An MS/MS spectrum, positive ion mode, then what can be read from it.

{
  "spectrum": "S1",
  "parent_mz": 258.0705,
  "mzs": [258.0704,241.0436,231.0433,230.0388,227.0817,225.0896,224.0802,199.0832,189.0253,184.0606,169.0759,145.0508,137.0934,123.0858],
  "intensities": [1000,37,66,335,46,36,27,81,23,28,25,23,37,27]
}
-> Neutral losses: NH3 to 241.0436, C2H4 to 230.0388. Ranked ion formulas (unconfirmed): C13H12N3OS+ (37% of fragment height). If right, neutral C13H11N3OS, [M+H]+. Under C13H12N3OS+: main product ions: 241.0436 C13H9N2OS+, 230.0388 C11H8N3OS+, 169.0759 C11H9N2+. RT 2.7 min.

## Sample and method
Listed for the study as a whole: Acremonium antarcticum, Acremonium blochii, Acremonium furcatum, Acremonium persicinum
Instrument: impact HD
Preparation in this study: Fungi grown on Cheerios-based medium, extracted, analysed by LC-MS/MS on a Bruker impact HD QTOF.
Medium: Cheerios-based medium
Method: LC-MS/MS, Bruker impact HD
Project: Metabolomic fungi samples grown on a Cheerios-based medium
Keywords: Metabolomic, fungi, Microbes, Cheerios
